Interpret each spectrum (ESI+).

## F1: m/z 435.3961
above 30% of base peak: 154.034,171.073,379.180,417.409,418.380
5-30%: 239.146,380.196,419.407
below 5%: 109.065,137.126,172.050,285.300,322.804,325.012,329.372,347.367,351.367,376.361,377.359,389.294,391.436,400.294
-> The ion is C27H51N2O2+. This scan alone may not settle the call. Some main peaks are unassigned, so the spectrum may be mixed. RT = 23.5 min

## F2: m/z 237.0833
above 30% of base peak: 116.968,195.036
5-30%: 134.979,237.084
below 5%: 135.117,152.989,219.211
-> Probably not a sample metabolite as such: calcium adduct ion, CaC8H21O3S+. RT = 23.5 min

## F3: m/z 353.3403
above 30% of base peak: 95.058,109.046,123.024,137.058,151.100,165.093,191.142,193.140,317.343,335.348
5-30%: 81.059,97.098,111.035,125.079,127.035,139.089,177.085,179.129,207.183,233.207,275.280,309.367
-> The ion is C23H45O2+. This scan alone may not settle the call. Some main peaks are unassigned, so the spectrum may be mixed. RT = 23.6 min

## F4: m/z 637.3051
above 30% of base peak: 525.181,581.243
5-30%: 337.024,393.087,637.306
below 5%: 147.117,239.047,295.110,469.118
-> Ranked ion formulas (unconfirmed): C29H49O15+ (score 0.73, explains 92%). Top candidate: [M+H]+ of C29H48O15. Assuming C29H49O15+: fragment formulas: 581.243 C25H41O15+, 525.181 C21H33O15+, 393.087 C11H21O15+, 337.024 C7H13O15+. Neutral losses: C4H8 to 581.243. RT = 23.6 min

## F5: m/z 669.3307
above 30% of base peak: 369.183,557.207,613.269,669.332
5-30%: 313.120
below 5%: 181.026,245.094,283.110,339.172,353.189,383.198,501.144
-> Ranked ion formulas (unconfirmed): C41H46N2NaO5+ (score 0.21, explains 100%). Neutral losses: C4H8 to 613.269. RT = 23.7 min

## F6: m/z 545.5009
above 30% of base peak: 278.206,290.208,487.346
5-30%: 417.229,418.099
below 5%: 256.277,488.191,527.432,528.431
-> Best ion formula, uncertain: C33H66N2NaO2+. This ion alone may not settle the call. Some main peaks are unassigned, so the spectrum may be mixed. RT = 23.8 min

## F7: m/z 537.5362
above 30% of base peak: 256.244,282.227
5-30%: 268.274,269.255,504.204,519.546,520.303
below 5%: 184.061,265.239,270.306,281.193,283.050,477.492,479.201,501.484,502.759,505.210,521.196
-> Best ion formula, uncertain: C34H69N2O2+. This scan alone may not settle the call. RT = 23.9 min

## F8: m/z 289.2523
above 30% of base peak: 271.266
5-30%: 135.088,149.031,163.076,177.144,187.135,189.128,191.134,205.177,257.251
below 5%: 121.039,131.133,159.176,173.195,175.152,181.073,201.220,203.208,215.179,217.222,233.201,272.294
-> The ion is C20H33O+. This scan alone may not settle the call. Some main peaks are unassigned, so the spectrum may be mixed. RT = 24.0 min

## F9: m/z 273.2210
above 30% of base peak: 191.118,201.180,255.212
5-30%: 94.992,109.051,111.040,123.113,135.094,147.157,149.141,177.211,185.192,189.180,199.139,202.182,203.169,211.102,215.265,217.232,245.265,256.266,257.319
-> Best ion formula, uncertain: C19H29O+. RT = 24.1 min

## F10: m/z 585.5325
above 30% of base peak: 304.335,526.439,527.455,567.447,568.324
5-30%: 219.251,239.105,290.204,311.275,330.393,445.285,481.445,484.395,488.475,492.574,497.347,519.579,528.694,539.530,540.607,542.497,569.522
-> The ion is C36H70N2NaO2+. This ion alone may not settle the call. Some main peaks are unassigned, so the spectrum may be mixed. RT = 24.2 min

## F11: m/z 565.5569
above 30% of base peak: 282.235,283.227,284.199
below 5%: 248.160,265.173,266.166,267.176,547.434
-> Best ion formula, uncertain: C36H71N2O2+. What was isolated is the M+2 isotope of that ion. RT = 24.2 min

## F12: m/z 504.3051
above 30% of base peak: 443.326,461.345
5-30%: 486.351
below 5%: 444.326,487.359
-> Best ion formula, uncertain: C23H48NNaO7P+. This scan alone may not settle the call. RT = 24.3 min

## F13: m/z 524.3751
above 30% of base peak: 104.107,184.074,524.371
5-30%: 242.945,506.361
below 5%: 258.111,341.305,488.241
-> Ranked ion formulas (unconfirmed): C33H50NO4+ (score 0.55, explains 76%); C30H54NO4S+ (score 0.11, explains 62%). Top candidate: [M+H]+ of C33H49NO4. Assuming C33H50NO4+: main product ions: 506.361 C33H48NO3+, 104.107 C5H14NO+. RT = 24.5 min

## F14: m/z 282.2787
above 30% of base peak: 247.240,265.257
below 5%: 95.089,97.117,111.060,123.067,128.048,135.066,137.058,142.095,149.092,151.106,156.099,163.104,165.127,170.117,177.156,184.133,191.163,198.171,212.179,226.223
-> The ion is C18H36NO+. Some main peaks are unassigned, so the spectrum may be mixed. RT = 24.5 min

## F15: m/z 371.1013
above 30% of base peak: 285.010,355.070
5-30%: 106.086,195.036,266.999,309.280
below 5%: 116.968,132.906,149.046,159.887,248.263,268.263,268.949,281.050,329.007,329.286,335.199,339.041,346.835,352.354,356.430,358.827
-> Likely siloxane background ion. RT = 24.7 min

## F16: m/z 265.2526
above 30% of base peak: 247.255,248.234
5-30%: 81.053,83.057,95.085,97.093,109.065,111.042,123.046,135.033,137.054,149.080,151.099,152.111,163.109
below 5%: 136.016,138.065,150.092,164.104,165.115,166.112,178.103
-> The ion is C18H33O+. This scan alone may not settle the call. RT = 25.1 min

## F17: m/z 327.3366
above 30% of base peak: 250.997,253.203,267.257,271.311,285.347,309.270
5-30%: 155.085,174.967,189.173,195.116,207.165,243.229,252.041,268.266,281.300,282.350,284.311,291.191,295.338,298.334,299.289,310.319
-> The ion is C20H43N2O+. This scan alone may not settle the call. Some main peaks are unassigned, so the spectrum may be mixed. RT = 25.1 min

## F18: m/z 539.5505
above 30% of base peak: 270.279 [C17H36NO+]
5-30%: 104.107 [C5H14NO+],184.073
below 5%: 92.939,128.954,185.077,220.970,349.308,423.656,423.679,436.011,451.382,530.179
-> Best ion formula, uncertain: C34H71N2O2+. RT = 25.1 min

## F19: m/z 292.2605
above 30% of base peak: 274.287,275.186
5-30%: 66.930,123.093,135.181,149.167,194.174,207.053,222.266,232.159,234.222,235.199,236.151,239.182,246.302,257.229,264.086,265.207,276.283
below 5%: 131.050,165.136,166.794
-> Best ion formula, uncertain: C17H35NNaO+. This ion alone may not settle the call. RT = 25.2 min

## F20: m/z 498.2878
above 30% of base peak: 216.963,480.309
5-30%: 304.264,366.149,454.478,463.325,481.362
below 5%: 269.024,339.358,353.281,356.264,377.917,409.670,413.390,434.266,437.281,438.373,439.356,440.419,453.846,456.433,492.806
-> Best ion formula, uncertain: C26H44NO6S+. This scan alone may not settle the call. Some main peaks are unassigned, so the spectrum may be mixed. RT = 25.3 min

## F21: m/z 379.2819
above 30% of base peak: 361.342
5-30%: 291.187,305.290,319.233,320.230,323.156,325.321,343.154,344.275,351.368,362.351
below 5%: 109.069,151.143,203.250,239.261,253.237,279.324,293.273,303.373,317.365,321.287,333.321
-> The ion is C21H40NaO4+. This ion alone may not settle the call. RT = 25.3 min

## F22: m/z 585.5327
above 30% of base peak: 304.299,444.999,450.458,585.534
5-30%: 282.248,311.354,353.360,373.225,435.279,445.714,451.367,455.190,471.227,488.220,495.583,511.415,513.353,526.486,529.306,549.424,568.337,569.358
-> The ion is C36H70N2NaO2+. This ion alone may not settle the call. RT = 25.3 min

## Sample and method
Source: Homo sapiens
Instrument: LTQ Orbitrap Velos
Run details: time: 12 hours; treatment: icMERS-CoV infection; method: lipidomics, positive mode; material: Calu-3 2B4 cells
Study: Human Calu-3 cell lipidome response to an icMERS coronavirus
